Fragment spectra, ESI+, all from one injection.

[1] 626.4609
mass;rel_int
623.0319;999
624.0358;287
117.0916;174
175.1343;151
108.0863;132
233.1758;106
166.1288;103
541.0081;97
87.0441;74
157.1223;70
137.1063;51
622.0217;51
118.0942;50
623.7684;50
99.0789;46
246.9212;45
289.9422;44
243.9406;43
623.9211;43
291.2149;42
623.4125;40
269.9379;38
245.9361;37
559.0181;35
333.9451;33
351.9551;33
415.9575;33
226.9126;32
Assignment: By mass alone: 157.1223 C9H17O2+, 117.0916 C6H13O2+, 87.0441 C4H7O2+. Retention 561 s.

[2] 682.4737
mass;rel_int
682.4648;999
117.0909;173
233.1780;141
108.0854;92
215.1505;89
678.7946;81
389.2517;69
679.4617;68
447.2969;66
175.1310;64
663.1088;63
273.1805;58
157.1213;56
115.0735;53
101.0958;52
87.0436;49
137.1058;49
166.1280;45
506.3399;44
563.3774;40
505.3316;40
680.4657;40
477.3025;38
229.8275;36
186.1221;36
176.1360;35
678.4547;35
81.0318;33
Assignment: By mass alone: 117.0909 C6H13O2+, 87.0436 C4H7O2+. Retention 561 s.

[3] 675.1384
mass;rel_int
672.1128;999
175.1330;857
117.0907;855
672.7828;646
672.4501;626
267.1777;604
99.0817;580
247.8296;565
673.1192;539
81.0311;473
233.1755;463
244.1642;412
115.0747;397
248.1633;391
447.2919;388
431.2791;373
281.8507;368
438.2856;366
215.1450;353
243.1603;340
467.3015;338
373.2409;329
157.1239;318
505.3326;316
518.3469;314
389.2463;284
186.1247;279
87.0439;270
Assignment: By mass alone: 87.0439 C4H7O2+. Retention 564 s.

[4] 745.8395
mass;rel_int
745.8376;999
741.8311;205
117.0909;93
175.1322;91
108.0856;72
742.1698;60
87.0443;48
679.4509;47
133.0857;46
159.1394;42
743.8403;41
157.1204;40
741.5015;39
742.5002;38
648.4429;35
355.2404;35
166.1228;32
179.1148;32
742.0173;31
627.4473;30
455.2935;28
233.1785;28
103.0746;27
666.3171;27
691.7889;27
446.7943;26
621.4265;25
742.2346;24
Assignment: By mass alone: 166.1228 C10H16NO+, 133.0857 C6H13O3+, 117.0909 C6H13O2+, 87.0443 C4H7O2+. Commonly read as 133.0857 (polyethylene glycol unit), though other structures fit. Retention 564 s.

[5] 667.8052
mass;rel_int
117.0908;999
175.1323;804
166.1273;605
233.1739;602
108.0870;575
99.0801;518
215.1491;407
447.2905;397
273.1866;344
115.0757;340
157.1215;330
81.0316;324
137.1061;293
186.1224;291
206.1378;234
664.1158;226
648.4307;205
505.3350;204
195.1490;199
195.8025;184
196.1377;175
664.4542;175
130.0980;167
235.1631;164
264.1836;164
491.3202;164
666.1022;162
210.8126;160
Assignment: By mass alone: 117.0908 C6H13O2+, 115.0757 C6H11O2+. Retention 565 s.

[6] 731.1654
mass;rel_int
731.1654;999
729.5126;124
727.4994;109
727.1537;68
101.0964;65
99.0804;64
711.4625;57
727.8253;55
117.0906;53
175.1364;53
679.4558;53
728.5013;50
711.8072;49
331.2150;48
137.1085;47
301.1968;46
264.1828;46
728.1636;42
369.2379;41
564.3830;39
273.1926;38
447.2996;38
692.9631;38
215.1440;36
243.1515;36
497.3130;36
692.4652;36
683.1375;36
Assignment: By mass alone: 101.0964 C6H13O+, 99.0804 C6H11O+. Retention 566 s.

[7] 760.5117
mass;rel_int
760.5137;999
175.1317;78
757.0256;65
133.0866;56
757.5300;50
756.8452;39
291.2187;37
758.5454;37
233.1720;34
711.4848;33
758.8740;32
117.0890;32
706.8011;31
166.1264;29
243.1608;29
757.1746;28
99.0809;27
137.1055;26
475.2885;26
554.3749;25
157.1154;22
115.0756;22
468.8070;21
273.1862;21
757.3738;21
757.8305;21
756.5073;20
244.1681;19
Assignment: By mass alone: 115.0756 C6H11O2+, 99.0809 C6H11O+. Retention 566 s.

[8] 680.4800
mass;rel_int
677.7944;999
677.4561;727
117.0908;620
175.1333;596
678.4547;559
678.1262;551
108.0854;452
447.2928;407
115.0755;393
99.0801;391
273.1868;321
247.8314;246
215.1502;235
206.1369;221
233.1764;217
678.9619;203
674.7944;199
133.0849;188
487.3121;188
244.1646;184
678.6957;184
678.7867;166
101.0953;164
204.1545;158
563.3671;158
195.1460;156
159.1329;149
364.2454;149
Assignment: By mass alone: 117.0908 C6H13O2+, 115.0755 C6H11O2+. Retention 566 s.

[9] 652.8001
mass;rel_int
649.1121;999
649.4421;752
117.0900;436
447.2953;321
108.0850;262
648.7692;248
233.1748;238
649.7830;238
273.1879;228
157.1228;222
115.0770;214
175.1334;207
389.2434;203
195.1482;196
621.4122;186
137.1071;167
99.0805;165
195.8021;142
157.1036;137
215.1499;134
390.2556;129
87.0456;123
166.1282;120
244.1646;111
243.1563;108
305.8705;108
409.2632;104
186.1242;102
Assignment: By mass alone: 157.1228 C9H17O2+, 137.1071 C8H13N2+, 99.0805 C6H11O+. Retention 568 s.

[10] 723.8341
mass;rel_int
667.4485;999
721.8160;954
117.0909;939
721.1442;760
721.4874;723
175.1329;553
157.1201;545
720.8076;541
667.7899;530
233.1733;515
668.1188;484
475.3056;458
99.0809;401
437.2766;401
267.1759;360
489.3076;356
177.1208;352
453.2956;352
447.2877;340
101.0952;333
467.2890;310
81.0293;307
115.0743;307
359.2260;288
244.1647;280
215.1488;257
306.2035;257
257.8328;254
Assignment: By mass alone: 117.0909 C6H13O2+, 99.0809 C6H11O+. Retention 568 s.

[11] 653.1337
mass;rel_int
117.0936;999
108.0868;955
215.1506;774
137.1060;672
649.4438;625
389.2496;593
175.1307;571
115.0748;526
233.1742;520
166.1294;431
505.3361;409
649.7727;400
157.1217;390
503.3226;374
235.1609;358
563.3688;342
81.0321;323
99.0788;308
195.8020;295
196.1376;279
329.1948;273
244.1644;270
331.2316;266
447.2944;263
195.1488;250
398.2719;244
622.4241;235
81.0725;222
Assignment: Unassigned. Retention 570 s.

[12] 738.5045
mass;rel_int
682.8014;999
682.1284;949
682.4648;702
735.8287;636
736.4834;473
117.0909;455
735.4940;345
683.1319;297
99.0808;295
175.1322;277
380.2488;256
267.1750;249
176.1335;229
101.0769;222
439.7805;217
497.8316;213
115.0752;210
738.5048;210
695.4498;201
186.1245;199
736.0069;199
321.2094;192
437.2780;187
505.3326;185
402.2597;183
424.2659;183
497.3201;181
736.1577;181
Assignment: By mass alone: 117.0909 C6H13O2+, 115.0752 C6H11O2+, 99.0808 C6H11O+. Retention 571 s.

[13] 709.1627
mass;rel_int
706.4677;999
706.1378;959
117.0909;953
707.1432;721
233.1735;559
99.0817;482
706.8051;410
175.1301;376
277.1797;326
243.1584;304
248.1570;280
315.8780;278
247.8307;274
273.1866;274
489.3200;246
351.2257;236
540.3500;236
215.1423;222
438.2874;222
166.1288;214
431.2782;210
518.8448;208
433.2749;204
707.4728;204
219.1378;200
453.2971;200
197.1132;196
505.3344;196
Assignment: By mass alone: 117.0909 C6H13O2+. Retention 572 s.

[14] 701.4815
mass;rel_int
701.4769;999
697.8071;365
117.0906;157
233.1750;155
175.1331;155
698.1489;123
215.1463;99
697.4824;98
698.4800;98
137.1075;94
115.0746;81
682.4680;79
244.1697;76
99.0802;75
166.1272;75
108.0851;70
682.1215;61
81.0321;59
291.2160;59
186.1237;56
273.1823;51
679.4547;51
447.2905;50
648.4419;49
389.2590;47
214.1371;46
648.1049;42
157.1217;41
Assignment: By mass alone: 137.1075 C8H13N2+, 99.0802 C6H11O+. Retention 573 s.

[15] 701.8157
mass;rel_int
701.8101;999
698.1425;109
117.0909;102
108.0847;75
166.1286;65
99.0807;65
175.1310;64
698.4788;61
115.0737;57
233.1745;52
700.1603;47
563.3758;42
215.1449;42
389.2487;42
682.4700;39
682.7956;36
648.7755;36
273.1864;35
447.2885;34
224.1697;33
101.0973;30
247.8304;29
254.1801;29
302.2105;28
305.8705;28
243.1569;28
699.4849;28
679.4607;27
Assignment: By mass alone: 117.0909 C6H13O2+, 99.0807 C6H11O+. Retention 573 s.

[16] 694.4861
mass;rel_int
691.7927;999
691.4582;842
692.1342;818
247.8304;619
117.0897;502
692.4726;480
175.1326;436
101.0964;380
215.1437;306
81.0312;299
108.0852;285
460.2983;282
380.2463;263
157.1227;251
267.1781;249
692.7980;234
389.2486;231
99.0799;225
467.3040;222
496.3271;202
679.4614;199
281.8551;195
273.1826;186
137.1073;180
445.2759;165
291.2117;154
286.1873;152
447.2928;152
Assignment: By mass alone: 157.1227 C9H17O2+, 137.1073 C8H13N2+, 101.0964 C6H13O+. Retention 575 s.

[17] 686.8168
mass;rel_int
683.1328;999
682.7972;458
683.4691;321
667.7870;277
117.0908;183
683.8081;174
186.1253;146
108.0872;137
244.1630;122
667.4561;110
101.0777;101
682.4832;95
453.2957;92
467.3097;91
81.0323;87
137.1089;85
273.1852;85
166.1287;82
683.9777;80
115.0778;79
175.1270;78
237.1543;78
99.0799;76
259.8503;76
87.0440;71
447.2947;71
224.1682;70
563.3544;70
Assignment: By mass alone: 117.0908 C6H13O2+, 87.0440 C4H7O2+. Retention 575 s.

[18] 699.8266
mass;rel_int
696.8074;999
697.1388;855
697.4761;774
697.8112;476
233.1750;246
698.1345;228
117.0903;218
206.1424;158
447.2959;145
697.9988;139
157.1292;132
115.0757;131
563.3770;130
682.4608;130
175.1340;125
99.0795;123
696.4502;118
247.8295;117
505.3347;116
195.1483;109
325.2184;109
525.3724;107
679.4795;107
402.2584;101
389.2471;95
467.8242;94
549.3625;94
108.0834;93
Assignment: By mass alone: 115.0757 C6H11O2+. Retention 576 s.

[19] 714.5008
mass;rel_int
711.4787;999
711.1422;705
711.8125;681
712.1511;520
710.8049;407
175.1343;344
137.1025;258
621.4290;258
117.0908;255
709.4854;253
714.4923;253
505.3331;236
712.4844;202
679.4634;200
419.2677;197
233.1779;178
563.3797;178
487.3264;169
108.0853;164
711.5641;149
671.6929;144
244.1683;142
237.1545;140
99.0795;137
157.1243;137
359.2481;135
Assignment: Mass differences fit H2O + NH3 to 679.4634. By mass alone: 117.0908 C6H13O2+. Retention 576 s.
